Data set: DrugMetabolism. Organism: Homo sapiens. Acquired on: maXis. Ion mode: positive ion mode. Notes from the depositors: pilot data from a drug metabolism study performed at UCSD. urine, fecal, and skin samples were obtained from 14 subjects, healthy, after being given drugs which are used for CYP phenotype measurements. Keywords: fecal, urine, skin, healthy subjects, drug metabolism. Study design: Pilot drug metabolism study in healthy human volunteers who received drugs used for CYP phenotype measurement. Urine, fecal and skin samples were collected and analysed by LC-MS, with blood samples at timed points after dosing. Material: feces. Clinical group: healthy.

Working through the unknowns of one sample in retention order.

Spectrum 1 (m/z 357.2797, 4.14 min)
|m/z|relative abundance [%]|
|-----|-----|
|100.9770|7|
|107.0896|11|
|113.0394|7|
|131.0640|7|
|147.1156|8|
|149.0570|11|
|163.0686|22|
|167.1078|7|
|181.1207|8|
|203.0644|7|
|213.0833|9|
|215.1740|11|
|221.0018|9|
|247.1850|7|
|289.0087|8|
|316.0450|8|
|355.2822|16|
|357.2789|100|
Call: Ion formula C24H37O2+; adduct and structure open. A better scan would help confirm this.

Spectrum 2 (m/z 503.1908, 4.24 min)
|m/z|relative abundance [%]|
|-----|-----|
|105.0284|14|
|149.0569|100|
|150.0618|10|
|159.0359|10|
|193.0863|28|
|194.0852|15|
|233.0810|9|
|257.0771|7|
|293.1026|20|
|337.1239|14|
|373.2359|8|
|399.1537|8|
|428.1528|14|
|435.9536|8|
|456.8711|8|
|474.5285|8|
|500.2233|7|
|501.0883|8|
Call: Ion formula C26H31O10+; adduct and structure open. A better scan would help confirm this. Some main peaks are unassigned, so the spectrum may be mixed.

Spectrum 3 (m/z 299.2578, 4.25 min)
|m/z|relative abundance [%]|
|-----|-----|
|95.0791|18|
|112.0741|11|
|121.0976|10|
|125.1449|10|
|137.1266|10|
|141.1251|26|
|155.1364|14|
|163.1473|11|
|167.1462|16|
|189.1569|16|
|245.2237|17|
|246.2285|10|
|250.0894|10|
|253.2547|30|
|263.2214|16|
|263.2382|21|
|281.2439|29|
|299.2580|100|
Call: Ion formula probably C18H35O3+.

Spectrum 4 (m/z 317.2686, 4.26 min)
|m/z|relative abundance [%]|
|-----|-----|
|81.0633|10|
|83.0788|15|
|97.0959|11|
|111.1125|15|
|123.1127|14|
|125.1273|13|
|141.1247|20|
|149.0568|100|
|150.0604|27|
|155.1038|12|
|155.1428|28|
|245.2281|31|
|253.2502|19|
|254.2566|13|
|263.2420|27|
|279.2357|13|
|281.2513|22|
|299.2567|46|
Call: Ion formula probably C18H37O4+. Some main peaks are unassigned, so the spectrum may be mixed.

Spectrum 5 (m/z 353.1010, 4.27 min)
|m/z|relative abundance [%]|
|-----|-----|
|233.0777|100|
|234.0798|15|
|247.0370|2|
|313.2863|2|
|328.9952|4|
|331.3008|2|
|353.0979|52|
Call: C18H18NaO6+; most likely C18H18O6 as [M+Na]+. No structure assigned. A better scan would help confirm this. Confidence 0.84.
Ranked candidates for C18H18O6 [M+Na]+: O=C(OCCOCCOC(=O)c1ccccc1O)c1ccccc1 (in silico), p=0.18 | none of these, p=0.82

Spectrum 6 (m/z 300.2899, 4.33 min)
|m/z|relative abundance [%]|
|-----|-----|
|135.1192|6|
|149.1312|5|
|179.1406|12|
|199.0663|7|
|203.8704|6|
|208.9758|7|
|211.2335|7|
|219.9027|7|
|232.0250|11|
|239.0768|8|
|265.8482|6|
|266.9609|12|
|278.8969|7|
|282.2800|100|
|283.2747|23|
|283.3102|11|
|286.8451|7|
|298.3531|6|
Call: C18H38NO2+; most likely C18H37NO2 as [M+H]+. No structure assigned. Confidence 0.85.
Assigned peaks: 149.1312: C11H17+ loss of C7H21NO2 | 282.2800: C18H36NO+ loss of H2O

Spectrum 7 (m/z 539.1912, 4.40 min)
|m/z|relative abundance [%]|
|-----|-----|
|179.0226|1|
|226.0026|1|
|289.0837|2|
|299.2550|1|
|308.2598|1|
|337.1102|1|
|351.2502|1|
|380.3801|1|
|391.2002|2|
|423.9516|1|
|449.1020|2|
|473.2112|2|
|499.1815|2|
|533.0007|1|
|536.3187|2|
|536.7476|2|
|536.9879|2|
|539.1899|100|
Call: Ion formula probably C27H32NaO10+. This ion alone may not settle the call.

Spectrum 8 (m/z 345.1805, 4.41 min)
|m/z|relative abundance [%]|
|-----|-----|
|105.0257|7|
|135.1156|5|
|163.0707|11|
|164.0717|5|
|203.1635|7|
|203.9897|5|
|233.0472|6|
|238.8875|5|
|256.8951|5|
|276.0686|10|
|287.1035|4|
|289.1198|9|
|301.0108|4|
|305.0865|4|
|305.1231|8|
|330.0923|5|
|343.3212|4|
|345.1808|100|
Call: Ion formula probably C19H25N2O4+. A better scan would help confirm this.

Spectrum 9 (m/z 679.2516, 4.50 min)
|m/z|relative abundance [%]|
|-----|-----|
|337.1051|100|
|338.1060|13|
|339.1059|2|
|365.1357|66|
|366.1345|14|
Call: Ion formula probably C38H40NaO10+. This ion alone may not settle the call. Confidence 0.58.

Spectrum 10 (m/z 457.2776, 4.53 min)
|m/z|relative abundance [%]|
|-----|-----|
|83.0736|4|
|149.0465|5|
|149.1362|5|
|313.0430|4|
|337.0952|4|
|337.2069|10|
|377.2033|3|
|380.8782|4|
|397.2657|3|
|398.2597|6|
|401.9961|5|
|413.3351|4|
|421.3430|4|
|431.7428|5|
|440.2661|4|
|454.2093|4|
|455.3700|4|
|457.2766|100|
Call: Ion formula probably C22H42NaO8+. This ion alone may not settle the call.

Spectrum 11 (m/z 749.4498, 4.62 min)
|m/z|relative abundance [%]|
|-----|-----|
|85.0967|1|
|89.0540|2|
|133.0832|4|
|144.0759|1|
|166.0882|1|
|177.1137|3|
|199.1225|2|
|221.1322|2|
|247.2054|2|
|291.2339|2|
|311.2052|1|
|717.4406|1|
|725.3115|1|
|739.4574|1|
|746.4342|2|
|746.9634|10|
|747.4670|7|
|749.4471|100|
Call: Ion formula probably C34H69O17+.

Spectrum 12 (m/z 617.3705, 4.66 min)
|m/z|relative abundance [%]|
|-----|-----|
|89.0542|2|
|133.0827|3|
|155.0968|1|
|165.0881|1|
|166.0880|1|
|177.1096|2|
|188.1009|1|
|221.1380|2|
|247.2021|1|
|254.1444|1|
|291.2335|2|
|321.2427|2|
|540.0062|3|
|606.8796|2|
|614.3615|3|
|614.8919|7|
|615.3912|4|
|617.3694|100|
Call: Ion formula probably C28H57O14+. A better scan would help confirm this.

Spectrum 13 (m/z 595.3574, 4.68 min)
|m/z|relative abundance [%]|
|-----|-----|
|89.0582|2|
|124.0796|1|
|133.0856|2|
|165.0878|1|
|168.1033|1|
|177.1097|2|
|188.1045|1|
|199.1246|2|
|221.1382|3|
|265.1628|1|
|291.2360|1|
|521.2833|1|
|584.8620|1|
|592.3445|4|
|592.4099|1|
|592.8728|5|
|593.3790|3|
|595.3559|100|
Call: Low-mass fragments fit 89.0582 C4H9O2+.

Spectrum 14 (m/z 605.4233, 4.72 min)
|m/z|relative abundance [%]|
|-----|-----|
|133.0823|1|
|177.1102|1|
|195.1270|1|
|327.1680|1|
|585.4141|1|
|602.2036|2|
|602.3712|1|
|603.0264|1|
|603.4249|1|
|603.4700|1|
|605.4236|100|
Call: Ion formula probably C30H62NaO10+.

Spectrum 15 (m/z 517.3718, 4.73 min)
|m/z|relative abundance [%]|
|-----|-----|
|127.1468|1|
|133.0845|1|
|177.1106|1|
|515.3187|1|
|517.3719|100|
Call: [M+Na]+ of C26H54O8; a weak lead is Dodecylheptaglycol, CCCCCCCCCCCCOCCOCCOCCOCCOCCOCCOCCO or something close to it. A better scan would help confirm this. Confidence 0.50.
Ranked candidates for C26H54O8 [M+Na]+: Dodecylheptaglycol, CCCCCCCCCCCCOCCOCCOCCOCCOCCOCCOCCO, p=0.50 | none of these, p=0.50
Assigned peaks: 127.1468: C9H19+ | 133.0845: C6H13O3+ | 177.1106: C8H17O4+ | 517.3719: C26H54NaO8+ precursor

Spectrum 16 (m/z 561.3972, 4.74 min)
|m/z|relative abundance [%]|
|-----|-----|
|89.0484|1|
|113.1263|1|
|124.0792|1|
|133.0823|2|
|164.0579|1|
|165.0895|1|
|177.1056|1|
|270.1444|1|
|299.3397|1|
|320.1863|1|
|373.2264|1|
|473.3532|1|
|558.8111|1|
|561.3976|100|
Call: Ion formula probably C28H58NaO9+. A better scan would help confirm this.

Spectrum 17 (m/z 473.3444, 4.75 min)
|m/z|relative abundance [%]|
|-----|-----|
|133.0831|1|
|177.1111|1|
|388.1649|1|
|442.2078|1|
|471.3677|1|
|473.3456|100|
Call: Ion formula probably C24H50NaO7+.

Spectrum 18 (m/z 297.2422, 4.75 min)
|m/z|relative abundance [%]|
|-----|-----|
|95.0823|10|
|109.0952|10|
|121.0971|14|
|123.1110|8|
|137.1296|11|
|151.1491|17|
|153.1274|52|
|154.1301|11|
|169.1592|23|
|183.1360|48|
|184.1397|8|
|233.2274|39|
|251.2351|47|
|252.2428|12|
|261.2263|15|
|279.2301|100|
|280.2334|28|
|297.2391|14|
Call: C18H33O3+; most likely C18H32O3 as [M+H]+. No structure assigned. Confidence 0.84.
Assigned peaks: 151.1491: C11H19+ loss of C7H14O3 | 153.1274: C10H17O+ loss of C8H16O2 | 169.1592: C11H21O+ loss of C7H12O2 | 183.1360: C11H19O2+ loss of C7H14O | 233.2274: C17H29+ loss of CH2O2 + H2O | 251.2351: C17H31O+ loss of CH2O2 | 279.2301: C18H31O2+ loss of H2O | 297.2391: C18H33O3+ precursor

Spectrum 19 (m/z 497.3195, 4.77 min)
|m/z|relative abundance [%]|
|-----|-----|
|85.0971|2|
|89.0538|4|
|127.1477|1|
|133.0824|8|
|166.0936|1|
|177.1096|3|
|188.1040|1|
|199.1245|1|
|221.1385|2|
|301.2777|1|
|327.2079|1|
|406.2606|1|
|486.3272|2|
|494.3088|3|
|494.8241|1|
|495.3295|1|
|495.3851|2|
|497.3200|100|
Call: Low-mass fragments fit 127.1477 C9H19+.

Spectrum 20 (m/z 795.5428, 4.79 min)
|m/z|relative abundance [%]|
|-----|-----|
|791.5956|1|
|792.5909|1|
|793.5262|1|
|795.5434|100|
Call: Ion formula probably C39H80NaO14+. This ion alone may not settle the call.

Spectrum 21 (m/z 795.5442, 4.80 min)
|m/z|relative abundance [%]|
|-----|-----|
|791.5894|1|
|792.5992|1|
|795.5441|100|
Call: Ion formula probably C39H80NaO14+. This ion alone may not settle the call.

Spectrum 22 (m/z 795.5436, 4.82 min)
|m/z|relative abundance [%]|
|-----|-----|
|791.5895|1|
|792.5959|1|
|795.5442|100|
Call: Ion formula probably C39H80NaO14+. This ion alone may not settle the call.

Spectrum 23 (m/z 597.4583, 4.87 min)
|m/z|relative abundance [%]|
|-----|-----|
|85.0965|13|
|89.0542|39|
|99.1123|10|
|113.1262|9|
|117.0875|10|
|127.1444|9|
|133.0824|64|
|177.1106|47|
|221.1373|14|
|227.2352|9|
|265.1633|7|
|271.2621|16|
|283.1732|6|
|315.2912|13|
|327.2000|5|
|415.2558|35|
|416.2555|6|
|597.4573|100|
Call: C31H65O10+; most likely C31H64O10 as [M+H]+. No structure assigned.

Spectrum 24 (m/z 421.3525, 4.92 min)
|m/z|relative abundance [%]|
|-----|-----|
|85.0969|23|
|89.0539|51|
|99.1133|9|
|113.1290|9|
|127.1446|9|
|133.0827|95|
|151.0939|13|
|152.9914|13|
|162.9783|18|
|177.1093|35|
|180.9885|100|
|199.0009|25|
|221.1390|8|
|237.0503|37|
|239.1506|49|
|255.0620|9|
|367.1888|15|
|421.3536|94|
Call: Ion formula C23H49O6+; adduct and structure open. A better scan would help confirm this. Some main peaks are unassigned, so the spectrum may be mixed.

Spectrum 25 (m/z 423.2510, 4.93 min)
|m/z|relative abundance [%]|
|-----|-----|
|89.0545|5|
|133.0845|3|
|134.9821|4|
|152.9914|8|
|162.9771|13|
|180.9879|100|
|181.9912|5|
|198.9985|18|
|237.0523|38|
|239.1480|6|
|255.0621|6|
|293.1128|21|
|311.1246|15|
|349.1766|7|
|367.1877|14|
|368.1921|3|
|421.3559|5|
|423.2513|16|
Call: [M+H]+ of C20H39O7P, probably dibutyl 2-dibutoxyphosphorylbutanedioate, CCCCOC(=O)CC(C(=O)OCCCC)P(=O)(OCCCC)OCCCC. Confidence 0.76.
Ranked candidates for C20H39O7P [M+H]+: dibutyl 2-dibutoxyphosphorylbutanedioate, CCCCOC(=O)CC(C(=O)OCCCC)P(=O)(OCCCC)OCCCC, p=0.76 | none of these, p=0.24
Assigned peaks: 134.9821: C3H4O4P+ | 162.9771: C4H4O5P+ | 180.9879: C4H6O6P+ | 198.9985: C4H8O7P+ | 237.0523: C8H14O6P+ loss of C12H26O | 255.0621: C8H16O7P+ loss of C12H24 | 293.1128: C12H22O6P+ loss of C8H18O | 311.1246: C12H24O7P+ loss of C8H16 | 349.1766: C16H30O6P+ loss of C4H10O | 367.1877: C16H32O7P+ loss of C4H8 | 423.2513: C20H40O7P+ precursor
